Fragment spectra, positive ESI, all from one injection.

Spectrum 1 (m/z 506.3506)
strong (>30%): 425.308 372.262 371.258 [C24H35O3+] 354.251 161.133 [C12H17+]
medium (5-30%): 453.300 [C29H41O4+] 373.265 355.256 353.248 336.240 [C16H34NO6+] 189.127 [C13H17O+] 187.148 [C14H19+] 185.132 [C14H17+] 175.148 [C13H19+] 173.133 [C13H17+] 171.117 [C13H15+] 159.117 [C12H15+] 157.101 [C12H13+] 147.117 [C11H15+] 145.101 [C11H13+] 133.101 131.086 [C10H11+] 121.101 119.086 [C9H11+] 107.086 [C8H11+] 105.070 [C8H9+] 95.086 [C7H11+] 81.070 [C6H9+]
-> Ion formula probably C29H48NO6+. This scan alone may not settle the call. RT 3.6 min.

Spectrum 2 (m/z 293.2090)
strong (>30%): 293.211 [C18H29O3+ precursor] 275.200 [C18H27O2+] 151.112 [C10H15O+] 133.101 121.101 119.086 [C9H11+] 109.101 [C8H13+] 107.085 [C8H11+] 105.070 [C8H9+] 95.086 [C7H11+] 93.070 [C7H9+] 81.070 [C6H9+] 67.055 [C5H7+]
medium (5-30%): 276.204 257.190 [C18H25O+] 163.112 [C11H15O+] 159.117 [C12H15+] 149.096 [C10H13O+] 147.117 [C11H15+] 145.101 [C11H13+] 135.117 [C10H15+] 131.085 [C10H11+] 125.096 [C8H13O+] 95.049 [C6H7O+] 91.054 [C7H7+] 83.086 [C6H11+] 79.055 [C6H7+] 69.070 [C5H9+]
-> Ion formula probably C18H29O3+. This scan alone may not settle the call. RT 3.6 min.

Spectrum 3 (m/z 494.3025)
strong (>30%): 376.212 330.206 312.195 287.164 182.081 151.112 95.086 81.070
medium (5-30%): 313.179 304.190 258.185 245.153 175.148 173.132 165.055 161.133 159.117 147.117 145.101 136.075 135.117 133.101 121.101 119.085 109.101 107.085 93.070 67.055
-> By mass alone: 173.132 C13H17+, 161.133 C12H17+, 159.117 C12H15+, 147.117 C11H15+, 145.101 C11H13+, 135.117 C10H15+, 119.085 C9H11+, 109.101 C8H13+, 107.085 C8H11+, 95.086 C7H11+, 93.070 C7H9+, 81.070 C6H9+, 67.055 C5H7+. Tentative formulas, best first: C27H45NO5P+ 0.25. RT 3.6 min.

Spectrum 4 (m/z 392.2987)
strong (>30%): 356.267 355.263 179.107 [C11H15O2+] 167.107 [C10H15O2+] 149.023 133.101 107.086 [C8H11+]
medium (5-30%): 373.273 337.252 319.242 213.164 [C16H21+] 203.180 [C15H23+] 199.148 [C15H19+] 161.133 [C12H17+] 159.117 [C12H15+] 147.117 [C11H15+] 145.101 [C11H13+] 135.117 [C10H15+] 131.085 [C10H11+] 121.101 119.086 [C9H11+] 109.101 [C8H13+] 105.070 [C8H9+] 95.086 [C7H11+] 93.070 [C7H9+] 81.070 [C6H9+] 71.086 [C5H11+] 67.055 [C5H7+]
-> Ion formula probably C20H42NO6+. Another ion of the same compound would help confirm this. RT 3.6 min.

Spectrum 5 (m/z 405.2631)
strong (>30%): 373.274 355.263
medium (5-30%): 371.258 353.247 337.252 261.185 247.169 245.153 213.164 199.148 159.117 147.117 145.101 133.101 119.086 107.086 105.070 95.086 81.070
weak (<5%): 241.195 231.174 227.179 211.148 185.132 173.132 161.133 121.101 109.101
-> Ion formula probably C24H37O5+. RT 3.8 min.

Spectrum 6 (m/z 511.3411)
strong (>30%): 458.309 457.306 [C27H41N2O4+] 439.295 [C27H39N2O3+] 150.091 [C9H12NO+]
medium (5-30%): 493.328 [C27H45N2O6+] 478.290 477.788 440.298 344.259 [C22H34NO2+] 189.126 175.075 [C11H11O2+] 159.116 151.076 [C9H11O2+] 147.117 [C11H15+] 145.102 [C11H13+] 140.068 133.101 123.117 [C9H15+] 121.101 109.101 [C8H13+] 107.086 [C8H11+] 105.069 [C8H9+] 95.086 [C7H11+] 93.070 [C7H9+] 81.070 [C6H9+] 72.081 [C4H10N+] 70.065 [C4H8N+] 67.055 [C5H7+]
-> Ion formula probably C27H47N2O7+. This scan alone may not settle the call. RT 3.9 min.

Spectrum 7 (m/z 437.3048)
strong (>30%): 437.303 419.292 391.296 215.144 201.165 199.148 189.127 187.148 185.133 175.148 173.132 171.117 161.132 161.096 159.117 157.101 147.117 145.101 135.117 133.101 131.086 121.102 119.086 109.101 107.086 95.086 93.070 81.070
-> By mass alone: 173.132 C13H17+, 171.117 C13H15+, 161.132 C12H17+, 159.117 C12H15+, 157.101 C12H13+, 147.117 C11H15+, 145.101 C11H13+, 135.117 C10H15+, 131.086 C10H11+, 119.086 C9H11+, 109.101 C8H13+, 107.086 C8H11+, 95.086 C7H11+, 93.070 C7H9+, 81.070 C6H9+. RT 3.9 min.

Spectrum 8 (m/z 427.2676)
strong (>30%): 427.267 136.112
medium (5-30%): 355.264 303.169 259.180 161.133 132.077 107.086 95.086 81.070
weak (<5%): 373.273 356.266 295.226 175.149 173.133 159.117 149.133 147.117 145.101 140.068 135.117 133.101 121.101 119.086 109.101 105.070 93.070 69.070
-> By mass alone: 173.133 C13H17+, 161.133 C12H17+, 159.117 C12H15+, 149.133 C11H17+, 147.117 C11H15+, 145.101 C11H13+, 136.112 C9H14N+, 135.117 C10H15+, 119.086 C9H11+, 109.101 C8H13+, 107.086 C8H11+, 105.070 C8H9+, 95.086 C7H11+, 93.070 C7H9+, 81.070 C6H9+, 69.070 C5H9+. RT 3.9 min.

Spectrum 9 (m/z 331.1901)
strong (>30%): 331.190 [C20H27O4+ precursor] 203.107 [C13H15O2+]
medium (5-30%): 313.179 [C20H25O3+] 285.184 [C19H25O2+] 269.190 [C19H25O+] 267.174 [C19H23O+] 227.143 [C16H19O+] 215.107 [C14H15O2+] 204.110 171.081 [C12H11O+] 145.065 [C10H9O+] 59.050 [C3H7O+]
weak (<5%): 315.195 314.182 268.177 251.179 229.123 225.128 193.122 159.081 157.101 157.065 147.117 109.101 107.085 95.086 81.070
-> [M+H]+ of C20H26O4; best candidate, uncertain: 15-Hydroxy-7-oxodehydroabietic acid, CC(C)(O)c1ccc2c(c1)C(=O)CC1C(C)(C(=O)O)CCCC21C. Likely class: Prenol lipids. RT 4.0 min.
Ranked candidates for C20H26O4 [M+H]+: 15-Hydroxy-7-oxodehydroabietic acid, CC(C)(O)c1ccc2c(c1)C(=O)CC1C(C)(C(=O)O)CCCC21C 0.61; other 0.39

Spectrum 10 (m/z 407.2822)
strong (>30%): 371.258 [C24H35O3+] 354.251 353.248 [C24H33O2+] 307.241 [C23H31+] 243.138
medium (5-30%): 407.287 389.270 [C24H37O4+] 372.262 335.237 [C24H31O+] 213.164 [C16H21+] 199.147 [C15H19+] 197.132 [C15H17+] 189.112 [C9H17O4+] 187.148 [C14H19+] 171.117 [C13H15+] 161.133 [C12H17+] 159.117 [C12H15+] 157.101 [C12H13+] 147.117 [C11H15+] 145.101 [C11H13+] 133.101 121.101 119.086 [C9H11+] 109.101 [C8H13+] 107.086 [C8H11+] 105.070 [C8H9+] 95.086 [C7H11+] 81.070 [C6H9+]
-> Likely 3-alpha-7-beta-12-keto, CC(CCC(=O)O)C1CCC2C3C(O)CC4CC(O)CCC4(C)C3CC(=O)C12C (C24H38O5, [M+H]+). Likely class: Steroids and steroid derivatives. RT 4.0 min.
Ranked candidates for C24H38O5 [M+H]+: 3-alpha-7-beta-12-keto, CC(CCC(=O)O)C1CCC2C3C(O)CC4CC(O)CCC4(C)C3CC(=O)C12C 0.72; other 0.28

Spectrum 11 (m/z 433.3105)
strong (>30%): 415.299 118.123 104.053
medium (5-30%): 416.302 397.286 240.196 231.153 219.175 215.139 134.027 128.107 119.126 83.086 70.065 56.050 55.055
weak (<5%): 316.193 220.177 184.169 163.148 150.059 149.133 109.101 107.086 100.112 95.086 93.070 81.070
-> Neutral losses: H2O to 415.299. By mass alone: 118.123 C6H16NO+, 83.086 C6H11+, 70.065 C4H8N+, 56.050 C3H6N+, 55.055 C4H7+. Tentative formulas, best first: C22H45N2O4S+ 0.10. RT 4.1 min.

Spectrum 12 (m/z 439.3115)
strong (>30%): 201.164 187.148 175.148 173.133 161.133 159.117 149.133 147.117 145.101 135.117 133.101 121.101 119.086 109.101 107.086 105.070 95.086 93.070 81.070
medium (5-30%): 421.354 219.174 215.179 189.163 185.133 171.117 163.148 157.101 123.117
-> By mass alone: 173.133 C13H17+, 171.117 C13H15+, 163.148 C12H19+, 161.133 C12H17+, 159.117 C12H15+, 157.101 C12H13+, 149.133 C11H17+, 147.117 C11H15+, 145.101 C11H13+, 135.117 C10H15+, 123.117 C9H15+, 119.086 C9H11+, 109.101 C8H13+, 107.086 C8H11+, 105.070 C8H9+, 95.086 C7H11+, 93.070 C7H9+, 81.070 C6H9+. Tentative formulas, best first: C31H39N2+ 0.09. RT 4.1 min.

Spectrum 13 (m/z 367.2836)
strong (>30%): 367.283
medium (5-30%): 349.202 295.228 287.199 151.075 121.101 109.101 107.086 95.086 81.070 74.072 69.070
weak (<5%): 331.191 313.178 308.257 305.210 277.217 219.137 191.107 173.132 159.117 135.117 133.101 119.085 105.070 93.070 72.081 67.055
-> By mass alone: 159.117 C12H15+, 135.117 C10H15+, 119.085 C9H11+, 109.101 C8H13+, 107.086 C8H11+, 105.070 C8H9+, 95.086 C7H11+, 93.070 C7H9+, 81.070 C6H9+, 74.072 C2H8N3+, 72.081 C4H10N+, 69.070 C5H9+, 67.055 C5H7+. RT 4.1 min.

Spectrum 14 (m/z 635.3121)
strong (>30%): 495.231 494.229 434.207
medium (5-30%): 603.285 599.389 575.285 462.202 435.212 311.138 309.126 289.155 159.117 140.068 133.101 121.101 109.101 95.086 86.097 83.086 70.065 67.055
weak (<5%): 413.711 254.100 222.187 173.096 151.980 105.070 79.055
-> By mass alone: 159.117 C12H15+, 109.101 C8H13+, 95.086 C7H11+, 86.097 C5H12N+, 83.086 C6H11+, 70.065 C4H8N+, 67.055 C5H7+. RT 4.2 min.

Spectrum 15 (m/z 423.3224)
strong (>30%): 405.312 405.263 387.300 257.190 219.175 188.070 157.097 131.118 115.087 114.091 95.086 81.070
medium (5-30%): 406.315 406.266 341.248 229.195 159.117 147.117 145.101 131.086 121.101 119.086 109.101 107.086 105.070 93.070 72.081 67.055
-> Neutral losses: H2O to 405.312. By mass alone: 159.117 C12H15+, 147.117 C11H15+, 145.101 C11H13+, 131.086 C10H11+, 119.086 C9H11+, 115.087 C5H11N2O+, 109.101 C8H13+, 107.086 C8H11+, 105.070 C8H9+, 95.086 C7H11+, 93.070 C7H9+, 81.070 C6H9+, 72.081 C4H10N+, 67.055 C5H7+. RT 4.2 min.

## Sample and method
Organism or sample type: Mus musculus
Acquired on: Q Exactive
Preparation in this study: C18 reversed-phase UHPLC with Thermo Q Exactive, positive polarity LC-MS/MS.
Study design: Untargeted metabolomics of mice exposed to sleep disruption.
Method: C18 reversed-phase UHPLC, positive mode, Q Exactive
Treatment: sleep disruption (group not specified)
Strain: C57BL/6N
Dataset: ONR MouseStudy
